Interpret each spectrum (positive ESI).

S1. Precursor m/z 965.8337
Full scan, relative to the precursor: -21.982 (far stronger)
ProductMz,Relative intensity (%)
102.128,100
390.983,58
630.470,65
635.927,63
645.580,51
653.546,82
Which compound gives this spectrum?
Tentative composition C62H110NO6+. The selected precursor is its M+1 isotope peak. Confidence 0.84. Retention time: 1269 s. CE 30.

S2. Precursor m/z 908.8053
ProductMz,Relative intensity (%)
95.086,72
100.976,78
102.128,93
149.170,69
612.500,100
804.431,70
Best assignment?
Tentative composition C59H106NO5+. This ion alone may not settle the call. Retention time: 1274 s. CE 30.

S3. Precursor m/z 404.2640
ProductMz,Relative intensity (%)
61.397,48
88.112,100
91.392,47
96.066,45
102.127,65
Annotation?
Tentative composition C20H38NO7+. This scan alone may not settle the call. Confidence 0.88. Retention time: 1271 s. CE 30.
Fragment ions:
  102.127 C6H16N+
  88.112 C5H14N+

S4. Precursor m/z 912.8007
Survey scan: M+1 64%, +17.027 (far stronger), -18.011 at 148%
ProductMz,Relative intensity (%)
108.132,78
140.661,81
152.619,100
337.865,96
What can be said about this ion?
Tentative composition C58H106NO6+. This scan alone may not settle the call. Some main peaks are unassigned, so the spectrum may be mixed. Retention time: 1271 s. CE 30.

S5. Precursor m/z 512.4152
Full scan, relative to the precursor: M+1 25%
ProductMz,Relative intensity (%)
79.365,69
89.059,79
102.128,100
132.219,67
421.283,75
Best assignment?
Composition C26H58NO8+; not identified further. This scan alone may not settle the call. Some main peaks are unassigned, so the spectrum may be mixed. Retention time: 1274 s. CE 30.

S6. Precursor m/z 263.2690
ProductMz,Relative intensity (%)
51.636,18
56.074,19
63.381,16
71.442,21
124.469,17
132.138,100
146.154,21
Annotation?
Tentative composition C14H35N2O2+. This scan alone may not settle the call. Confidence 0.79. Retention time: 1271 s. CE 30.
Fragment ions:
  146.154 C8H20NO+
  132.138 C7H18NO+

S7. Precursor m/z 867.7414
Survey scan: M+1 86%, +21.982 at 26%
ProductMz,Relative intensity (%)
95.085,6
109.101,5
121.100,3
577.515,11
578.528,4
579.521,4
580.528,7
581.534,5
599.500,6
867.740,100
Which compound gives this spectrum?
Tentative composition C54H100NaO6+. Confidence 0.85. Retention time: 1267 s. CE 30.
Fragment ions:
  867.740 precursor
  599.500 C37H68NaO4+
  577.515 C35H70NaO4+
  121.100 C9H13+
  109.101 C8H13+
  95.085 C7H11+

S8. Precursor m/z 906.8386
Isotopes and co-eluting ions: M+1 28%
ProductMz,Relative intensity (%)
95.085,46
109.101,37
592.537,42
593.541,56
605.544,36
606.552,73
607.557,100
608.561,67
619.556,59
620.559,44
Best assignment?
Tentative composition C57H110NO6+. The selected precursor is its M+2 isotope peak. Retention time: 1281 s. CE 30.

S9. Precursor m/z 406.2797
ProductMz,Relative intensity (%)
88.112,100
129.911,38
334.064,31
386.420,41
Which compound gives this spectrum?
Tentative composition C20H40NO7+. This scan alone may not settle the call. Some main peaks are unassigned, so the spectrum may be mixed. Retention time: 1269 s. CE 30.

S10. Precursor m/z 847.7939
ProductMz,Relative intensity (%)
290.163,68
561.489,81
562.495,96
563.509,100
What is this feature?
Tentative composition C54H104NO5+. The selected precursor is its M+1 isotope peak. Retention time: 1279 s. CE 30.

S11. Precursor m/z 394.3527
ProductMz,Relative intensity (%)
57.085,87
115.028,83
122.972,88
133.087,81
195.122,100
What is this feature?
Tentative composition C21H48NO5+. Some main peaks are unassigned, so the spectrum may be mixed. Retention time: 1271 s. CE 30.

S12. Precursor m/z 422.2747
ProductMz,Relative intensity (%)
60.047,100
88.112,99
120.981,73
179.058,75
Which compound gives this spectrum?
Tentative composition C20H40NO8+. This ion alone may not settle the call. Confidence 0.82. Retention time: 1271 s. CE 30.
Fragment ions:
  179.058 C9H9NO3+•
  88.112 C5H14N+

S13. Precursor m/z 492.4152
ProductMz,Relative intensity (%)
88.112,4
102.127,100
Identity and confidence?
Small ions: 102.127 C6H16N+. Tentative formulas, best first: C29H54N3O3+ (score 0.24, explains 84%). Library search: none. Retention time: 1277 s. CE 30.

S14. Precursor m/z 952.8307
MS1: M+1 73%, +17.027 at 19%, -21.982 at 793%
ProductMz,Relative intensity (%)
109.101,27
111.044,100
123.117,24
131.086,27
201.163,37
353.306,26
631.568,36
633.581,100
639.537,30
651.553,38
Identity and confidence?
Tentative composition C61H110NO6+. Confidence 0.72. Retention time: 1272 s. CE 30.
Fragment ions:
  651.553 C40H75O6+
  633.581 C41H77O4+
  631.568 C44H73NO+•
  353.306 C25H39N+•
  201.163 C15H21+
  131.086 C10H11+
  123.117 C9H15+
  111.044 C6H7O2+
  109.101 C8H13+

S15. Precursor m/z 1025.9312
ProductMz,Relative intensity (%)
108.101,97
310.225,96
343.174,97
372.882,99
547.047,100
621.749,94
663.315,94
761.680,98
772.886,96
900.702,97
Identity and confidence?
Tentative composition C66H122NO6+. The selected precursor is its M+1 isotope peak. Retention time: 1275 s. CE 30.

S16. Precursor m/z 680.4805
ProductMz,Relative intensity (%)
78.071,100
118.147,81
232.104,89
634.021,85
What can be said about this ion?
Tentative composition C42H67NO4P+. This ion alone may not settle the call. Some main peaks are unassigned, so the spectrum may be mixed. Retention time: 1270 s. CE 30.

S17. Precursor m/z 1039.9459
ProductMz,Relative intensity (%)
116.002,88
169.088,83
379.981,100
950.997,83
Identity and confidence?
Tentative composition C67H124NO6+. The selected precursor is its M+1 isotope peak. Retention time: 1277 s. CE 30.

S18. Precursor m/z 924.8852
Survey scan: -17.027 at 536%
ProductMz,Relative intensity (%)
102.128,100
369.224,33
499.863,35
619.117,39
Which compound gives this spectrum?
Tentative composition C58H116NO6+. The selected precursor is its M+2 isotope peak. Retention time: 1270 s. CE 30.

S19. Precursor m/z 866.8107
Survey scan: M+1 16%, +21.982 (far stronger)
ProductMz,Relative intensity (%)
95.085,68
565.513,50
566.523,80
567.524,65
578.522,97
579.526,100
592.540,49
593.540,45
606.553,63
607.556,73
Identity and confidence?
Tentative composition C54H106NO6+. The selected precursor is its M+2 isotope peak. Retention time: 1272 s. CE 30.

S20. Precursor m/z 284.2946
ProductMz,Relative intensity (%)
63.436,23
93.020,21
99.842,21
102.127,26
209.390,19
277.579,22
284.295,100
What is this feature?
Composition C18H38NO+; not identified further. This scan alone may not settle the call. Retention time: 1279 s. CE 30.

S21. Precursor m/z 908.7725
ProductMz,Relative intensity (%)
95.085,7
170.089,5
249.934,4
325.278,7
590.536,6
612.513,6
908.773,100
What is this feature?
Tentative composition C57H104NaO6+. The selected precursor is its M+1 isotope peak. The spectrum may be mixed. Retention time: 1275 s. CE 30.

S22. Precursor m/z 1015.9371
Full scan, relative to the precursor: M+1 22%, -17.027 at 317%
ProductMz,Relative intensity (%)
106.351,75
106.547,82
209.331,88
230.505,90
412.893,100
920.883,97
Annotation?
Tentative composition C64H123N2O6+. This ion alone may not settle the call. Some main peaks are unassigned, so the spectrum may be mixed. Retention time: 1276 s. CE 30.

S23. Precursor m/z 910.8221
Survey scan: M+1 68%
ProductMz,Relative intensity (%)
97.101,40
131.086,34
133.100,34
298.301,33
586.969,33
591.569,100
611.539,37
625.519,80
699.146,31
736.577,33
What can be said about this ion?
Tentative composition C59H108NO5+. This ion alone may not settle the call. Confidence 0.57. Retention time: 1276 s. CE 30.
Fragment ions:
  625.519 C41H69O4+
  611.539 C41H71O3+
  591.569 C39H75O3+
  133.100 C10H13+
  131.086 C10H11+
  97.101 C7H13+

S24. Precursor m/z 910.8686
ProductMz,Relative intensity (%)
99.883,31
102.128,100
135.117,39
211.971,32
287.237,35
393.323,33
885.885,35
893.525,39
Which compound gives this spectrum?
Tentative composition C57H114NO6+. The selected precursor is its M+2 isotope peak. Confidence 0.83. Retention time: 1267 s. CE 30.

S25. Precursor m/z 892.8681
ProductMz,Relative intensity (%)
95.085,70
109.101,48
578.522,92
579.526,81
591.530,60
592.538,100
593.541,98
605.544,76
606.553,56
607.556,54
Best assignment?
Tentative composition C57H114NO5+. The call may need more than this one scan. Retention time: 1276 s. CE 30.

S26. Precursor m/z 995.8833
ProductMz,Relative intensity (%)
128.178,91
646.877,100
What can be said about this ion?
Tentative composition C64H116NO6+. The selected precursor is its M+1 isotope peak. Retention time: 1271 s. CE 30.

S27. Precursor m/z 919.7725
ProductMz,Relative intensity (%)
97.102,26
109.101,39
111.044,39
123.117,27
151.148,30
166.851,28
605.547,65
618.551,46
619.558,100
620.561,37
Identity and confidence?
Composition C58H104NaO6+; not identified further. This ion alone may not settle the call. Confidence 0.96. Retention time: 1271 s. CE 30.
Fragment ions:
  605.547 C37H74NaO4+
  151.148 C11H19+
  123.117 C9H15+
  111.044 C6H7O2+
  109.101 C8H13+
  97.102 C7H13+

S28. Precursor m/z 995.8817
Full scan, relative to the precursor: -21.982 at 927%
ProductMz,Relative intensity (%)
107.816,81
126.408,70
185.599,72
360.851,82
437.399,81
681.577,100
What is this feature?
Tentative composition C64H116NO6+. The selected precursor is its M+1 isotope peak. Retention time: 1282 s. CE 30.

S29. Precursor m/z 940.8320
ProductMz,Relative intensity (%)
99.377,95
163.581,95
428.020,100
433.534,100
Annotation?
Tentative composition C60H110NO6+. This scan alone may not settle the call. Some main peaks are unassigned, so the spectrum may be mixed. Retention time: 1281 s. CE 30.

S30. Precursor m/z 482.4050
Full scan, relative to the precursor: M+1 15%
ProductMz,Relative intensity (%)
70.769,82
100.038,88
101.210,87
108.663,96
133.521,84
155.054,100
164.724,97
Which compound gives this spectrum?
Composition C25H56NO7+; not identified further. This scan alone may not settle the call. Some main peaks are unassigned, so the spectrum may be mixed. Retention time: 1277 s. CE 30.

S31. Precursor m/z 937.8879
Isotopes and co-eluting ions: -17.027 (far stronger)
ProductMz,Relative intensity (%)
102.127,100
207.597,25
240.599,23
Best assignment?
Composition C58H117N2O6+; not identified further. This ion alone may not settle the call. Confidence 0.92. Retention time: 1272 s. CE 30.
Fragment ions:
  102.127 C6H16N+

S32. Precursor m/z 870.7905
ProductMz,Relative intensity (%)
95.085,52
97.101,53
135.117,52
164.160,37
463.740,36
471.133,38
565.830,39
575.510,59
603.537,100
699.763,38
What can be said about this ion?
Tentative composition C56H104NO5+. This ion alone may not settle the call. Retention time: 1271 s. CE 30.

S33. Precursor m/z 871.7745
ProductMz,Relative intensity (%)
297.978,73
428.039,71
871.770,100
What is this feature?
Tentative composition C56H103O6+. This scan alone may not settle the call. Some main peaks are unassigned, so the spectrum may be mixed. Retention time: 1276 s. CE 30.

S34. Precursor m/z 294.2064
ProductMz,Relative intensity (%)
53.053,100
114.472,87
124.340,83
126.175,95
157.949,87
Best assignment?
Tentative composition C17H28NO3+. This scan alone may not settle the call. Some main peaks are unassigned, so the spectrum may be mixed. Retention time: 1276 s. CE 30.

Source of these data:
Acquired on: Thermo Orbitrap ID-X Tribrid
Method: positive mode lipidomics, C18
Run type: pooled QC
Run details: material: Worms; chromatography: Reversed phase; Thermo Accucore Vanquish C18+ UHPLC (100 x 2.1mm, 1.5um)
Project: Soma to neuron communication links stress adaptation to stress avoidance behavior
